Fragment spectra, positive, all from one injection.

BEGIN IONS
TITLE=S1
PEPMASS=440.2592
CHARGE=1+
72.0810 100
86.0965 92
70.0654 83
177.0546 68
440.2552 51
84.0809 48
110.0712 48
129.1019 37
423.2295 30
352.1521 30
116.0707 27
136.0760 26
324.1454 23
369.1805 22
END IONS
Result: Fragments with one fitting formula: 136.0760 C8H10NO+, 116.0707 C5H10NO2+, 86.0965 C5H12N+, 84.0809 C5H10N+, 72.0810 C4H10N+, 70.0654 C4H8N+. Possible markers: 136.0760 (tyrosine immonium), 86.0965 (leucine or isoleucine immonium), 84.0809 (lysine or pipecolate immonium). Formula candidates: C22H38N3O4S+ (80% of fragment height). RT 1.8 min.

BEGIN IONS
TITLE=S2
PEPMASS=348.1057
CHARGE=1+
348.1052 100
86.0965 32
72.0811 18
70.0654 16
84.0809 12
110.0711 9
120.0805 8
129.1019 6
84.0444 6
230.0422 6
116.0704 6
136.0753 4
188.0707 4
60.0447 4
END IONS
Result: Fragments with one fitting formula: 120.0805 C8H10N+, 116.0704 C5H10NO2+, 86.0965 C5H12N+, 84.0809 C5H10N+, 84.0444 C4H6NO+, 72.0811 C4H10N+, 70.0654 C4H8N+, 60.0447 C2H6NO+. Possible markers: 120.0805 (phenylalanine immonium), 86.0965 (leucine or isoleucine immonium), 84.0809 (lysine or pipecolate immonium). RT 1.8 min.

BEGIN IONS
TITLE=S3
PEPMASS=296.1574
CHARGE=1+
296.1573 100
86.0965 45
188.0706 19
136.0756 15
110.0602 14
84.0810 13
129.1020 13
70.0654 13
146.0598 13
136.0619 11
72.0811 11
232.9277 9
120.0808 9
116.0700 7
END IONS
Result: C12H23N3NaO4+; most likely C12H23N3O4 as [M+Na]+. No structure assigned. Likely class: Carboxylic acids and derivatives. This ion alone may not settle the call. Estimated probability 0.89. RT 1.8 min.
Peak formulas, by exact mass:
  70.0654 = C4H8N+
  72.0811 = C4H10N+
  84.0810 = C5H10N+
  86.0965 = C5H12N+
  110.0602 = C6H8NO+ loss of C6H15N2NaO3
  116.0700 = C5H10NO2+ loss of C7H13N2NaO2
  120.0808 = C8H10N+ loss of C4H13N2NaO4
  129.1020 = C6H13N2O+ loss of C6H10NNaO3
  136.0756 = C8H10NO+ loss of C4H13N2NaO3
  146.0598 = C9H8NO+ loss of C3H15N2NaO3
  296.1573 = C12H23N3NaO4+ precursor

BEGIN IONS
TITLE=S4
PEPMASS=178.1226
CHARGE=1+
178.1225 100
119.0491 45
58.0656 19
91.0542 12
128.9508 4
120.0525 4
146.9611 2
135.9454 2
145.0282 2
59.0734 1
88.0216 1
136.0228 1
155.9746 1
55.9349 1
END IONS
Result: [M]+ of C11H16NO, probably trimethyl(phenacyl)azanium, C[N+](C)(C)CC(=O)c1ccccc1. Estimated probability 0.76. RT 1.8 min.
Peak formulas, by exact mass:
  58.0656 = C3H8N+ dimethyliminium
  91.0542 = C7H7+ loss of C4H9NO
  119.0491 = C8H7O+ (piece *CC(=O)c1ccccc1)
  178.1225 = C11H16NO+ precursor
Structure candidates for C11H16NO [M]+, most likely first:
  trimethyl(phenacyl)azanium, C[N+](C)(C)CC(=O)c1ccccc1: 76%
  none of these: 24%

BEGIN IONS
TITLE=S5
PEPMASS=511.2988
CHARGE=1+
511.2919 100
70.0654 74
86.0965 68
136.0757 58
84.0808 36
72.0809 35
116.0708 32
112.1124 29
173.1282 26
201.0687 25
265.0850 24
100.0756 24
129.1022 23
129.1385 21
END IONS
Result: Fragments with one fitting formula: 129.1385 C7H17N2+, 116.0708 C5H10NO2+, 112.1124 C7H14N+, 86.0965 C5H12N+, 84.0808 C5H10N+, 72.0809 C4H10N+, 70.0654 C4H8N+. Possible markers: 86.0965 (leucine or isoleucine immonium), 84.0808 (lysine or pipecolate immonium), 70.0654 (proline immonium). RT 1.8 min.

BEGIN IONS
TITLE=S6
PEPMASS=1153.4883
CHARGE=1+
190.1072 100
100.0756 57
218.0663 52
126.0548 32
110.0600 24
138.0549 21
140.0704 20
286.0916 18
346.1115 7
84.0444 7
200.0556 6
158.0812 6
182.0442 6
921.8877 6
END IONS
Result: Fragments with one fitting formula: 84.0444 C4H6NO+. RT 1.8 min.

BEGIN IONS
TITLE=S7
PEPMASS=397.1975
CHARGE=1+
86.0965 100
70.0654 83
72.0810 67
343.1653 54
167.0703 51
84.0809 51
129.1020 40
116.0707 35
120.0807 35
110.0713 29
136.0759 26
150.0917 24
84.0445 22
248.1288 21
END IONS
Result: C19H29N2O7+; most likely C19H28N2O7 as [M+H]+. No structure assigned. Estimated probability 0.85. RT 1.8 min.
Peak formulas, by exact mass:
  70.0654 = C4H8N+
  72.0810 = C4H10N+
  84.0445 = C4H6NO+
  84.0809 = C5H10N+
  86.0965 = C5H12N+
  116.0707 = C5H10NO2+
  120.0807 = C8H10N+
  129.1020 = C6H13N2O+
  136.0759 = C8H10NO+
  150.0917 = C9H12NO+
  167.0703 = C9H11O3+
  248.1288 = C14H18NO3+ loss of C5H11NO4
  343.1653 = C19H23N2O4+ loss of 3 H2O

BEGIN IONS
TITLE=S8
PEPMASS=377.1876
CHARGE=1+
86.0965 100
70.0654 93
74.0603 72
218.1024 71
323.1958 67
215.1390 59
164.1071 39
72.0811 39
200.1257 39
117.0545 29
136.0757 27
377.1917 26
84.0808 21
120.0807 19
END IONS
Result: Tentative composition C15H29N4O5S+. This scan alone may not settle the call. Estimated probability 0.50. RT 1.8 min.
Peak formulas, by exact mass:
  70.0654 = C4H8N+
  72.0811 = C4H10N+
  74.0603 = C3H8NO+
  84.0808 = C5H10N+
  86.0965 = C5H12N+
  117.0545 = C5H9O3+
  120.0807 = C8H10N+
  136.0757 = C8H10NO+
  164.1071 = C10H14NO+
  215.1390 = C10H19N2O3+ loss of C5H10N2O2S
  218.1024 = C9H16NO5+ loss of C6H13N3S

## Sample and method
Species: Mus musculus
Instrument: Q Exactive
Study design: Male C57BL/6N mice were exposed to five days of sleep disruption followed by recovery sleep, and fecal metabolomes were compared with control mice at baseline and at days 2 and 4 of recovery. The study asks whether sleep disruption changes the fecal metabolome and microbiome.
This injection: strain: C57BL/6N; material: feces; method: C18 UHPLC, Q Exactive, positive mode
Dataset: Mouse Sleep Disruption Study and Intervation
